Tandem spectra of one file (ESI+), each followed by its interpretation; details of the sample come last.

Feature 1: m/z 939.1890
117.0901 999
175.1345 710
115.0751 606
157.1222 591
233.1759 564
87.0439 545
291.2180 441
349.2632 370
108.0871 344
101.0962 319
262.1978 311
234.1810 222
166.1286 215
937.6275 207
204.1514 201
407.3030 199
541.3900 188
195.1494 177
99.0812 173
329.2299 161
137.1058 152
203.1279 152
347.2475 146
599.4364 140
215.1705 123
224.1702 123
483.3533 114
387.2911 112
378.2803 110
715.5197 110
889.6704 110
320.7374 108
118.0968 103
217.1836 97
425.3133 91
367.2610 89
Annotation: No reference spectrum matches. No formula scored well. Fragments with one fitting formula: 157.1222 C9H17O2+, 118.0968 C4H12N3O+, 101.0962 C6H13O+, 87.0439 C4H7O2+. Eluted at 9.8 min.

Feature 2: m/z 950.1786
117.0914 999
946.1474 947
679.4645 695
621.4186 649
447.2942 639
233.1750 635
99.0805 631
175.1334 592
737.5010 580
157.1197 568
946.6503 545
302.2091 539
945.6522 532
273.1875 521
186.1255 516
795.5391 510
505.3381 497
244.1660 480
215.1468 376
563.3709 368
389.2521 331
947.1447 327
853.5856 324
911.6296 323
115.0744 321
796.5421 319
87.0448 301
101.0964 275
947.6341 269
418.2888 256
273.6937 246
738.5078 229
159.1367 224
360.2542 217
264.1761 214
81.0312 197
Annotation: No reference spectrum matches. No formula scored well. Fragments with one fitting formula: 117.0914 C6H13O2+, 101.0964 C6H13O+, 99.0805 C6H11O+. Eluted at 9.8 min.

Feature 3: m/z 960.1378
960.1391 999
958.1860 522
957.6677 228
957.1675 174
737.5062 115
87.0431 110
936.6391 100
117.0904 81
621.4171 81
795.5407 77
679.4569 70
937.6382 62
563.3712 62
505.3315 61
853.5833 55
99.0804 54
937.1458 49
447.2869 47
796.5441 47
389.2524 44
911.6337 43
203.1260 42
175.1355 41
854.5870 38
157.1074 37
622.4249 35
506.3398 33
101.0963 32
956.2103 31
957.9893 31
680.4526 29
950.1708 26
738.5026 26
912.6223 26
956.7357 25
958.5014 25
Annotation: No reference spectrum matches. No formula scored well. Fragments with one fitting formula: 157.1074 C6H13N4O+, 101.0963 C6H13O+, 99.0804 C6H11O+, 87.0431 C4H7O2+. Eluted at 9.9 min.

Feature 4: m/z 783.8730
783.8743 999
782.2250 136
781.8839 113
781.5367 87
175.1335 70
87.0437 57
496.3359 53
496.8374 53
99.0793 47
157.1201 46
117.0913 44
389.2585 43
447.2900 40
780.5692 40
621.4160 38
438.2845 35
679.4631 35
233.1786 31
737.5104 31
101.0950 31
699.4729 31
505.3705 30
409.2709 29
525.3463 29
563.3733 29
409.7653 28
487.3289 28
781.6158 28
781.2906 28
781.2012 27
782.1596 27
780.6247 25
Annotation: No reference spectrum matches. No formula scored well. Fragments with one fitting formula: 117.0913 C6H13O2+, 87.0437 C4H7O2+. Eluted at 9.8 min.

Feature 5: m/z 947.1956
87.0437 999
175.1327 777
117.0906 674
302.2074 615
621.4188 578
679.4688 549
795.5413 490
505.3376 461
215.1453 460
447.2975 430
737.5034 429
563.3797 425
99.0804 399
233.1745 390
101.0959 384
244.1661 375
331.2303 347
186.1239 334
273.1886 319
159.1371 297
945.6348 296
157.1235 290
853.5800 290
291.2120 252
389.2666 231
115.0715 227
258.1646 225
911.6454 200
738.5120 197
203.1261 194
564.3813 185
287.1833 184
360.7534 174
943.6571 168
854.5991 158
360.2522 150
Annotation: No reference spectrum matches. No formula scored well. Fragments with one fitting formula: 101.0959 C6H13O+, 99.0804 C6H11O+, 87.0437 C4H7O2+. Eluted at 9.8 min.

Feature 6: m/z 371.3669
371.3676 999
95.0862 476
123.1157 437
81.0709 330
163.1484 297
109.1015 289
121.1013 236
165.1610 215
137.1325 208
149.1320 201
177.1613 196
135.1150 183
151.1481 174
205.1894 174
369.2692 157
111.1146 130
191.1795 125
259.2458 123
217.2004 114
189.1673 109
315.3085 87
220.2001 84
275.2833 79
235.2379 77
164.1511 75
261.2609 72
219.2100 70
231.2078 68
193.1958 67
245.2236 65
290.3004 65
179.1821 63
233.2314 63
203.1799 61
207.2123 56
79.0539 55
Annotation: Ion formula C27H47+; adduct and structure open. A better scan would help confirm this. Eluted at 9.9 min.

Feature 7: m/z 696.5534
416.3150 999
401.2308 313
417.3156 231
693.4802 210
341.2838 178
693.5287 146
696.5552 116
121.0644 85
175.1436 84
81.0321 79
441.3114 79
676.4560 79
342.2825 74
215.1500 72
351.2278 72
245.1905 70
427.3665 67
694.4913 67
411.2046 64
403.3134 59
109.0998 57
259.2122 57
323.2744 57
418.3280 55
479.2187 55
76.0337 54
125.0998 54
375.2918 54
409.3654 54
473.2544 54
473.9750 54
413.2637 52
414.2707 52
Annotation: Tentative composition C44H74NO5+. (p = 0.59). Eluted at 9.8 min.
Peak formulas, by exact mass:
  m/z 696.5552 C44H74NO5+ (precursor)
  m/z 416.3150 C26H42NO3+
  m/z 409.3654 C26H49O3+
  m/z 401.2308 C24H33O5+
  m/z 341.2838 C24H37O+
  m/z 323.2744 C24H35+
  m/z 245.1905 C17H25O+
  m/z 121.0644 C8H9O+

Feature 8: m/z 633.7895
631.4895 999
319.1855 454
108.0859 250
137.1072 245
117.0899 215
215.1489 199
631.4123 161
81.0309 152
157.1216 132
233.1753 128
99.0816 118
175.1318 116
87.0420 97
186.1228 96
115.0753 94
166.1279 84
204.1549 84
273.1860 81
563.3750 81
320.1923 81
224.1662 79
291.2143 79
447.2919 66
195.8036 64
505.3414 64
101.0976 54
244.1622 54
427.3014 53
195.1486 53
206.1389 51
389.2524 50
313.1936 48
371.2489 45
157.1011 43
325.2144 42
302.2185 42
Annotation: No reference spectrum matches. No formula scored well. Fragments with one fitting formula: 137.1072 C8H13N2+, 115.0753 C6H11O2+. Eluted at 9.8 min.

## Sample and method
Species: Homo sapiens
Acquired on: maXis
Preparation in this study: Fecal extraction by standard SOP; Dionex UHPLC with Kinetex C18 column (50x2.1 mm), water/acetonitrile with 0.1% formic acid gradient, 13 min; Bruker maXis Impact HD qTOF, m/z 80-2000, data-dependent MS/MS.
Material: feces
Project: Danone fermentation study
Accession: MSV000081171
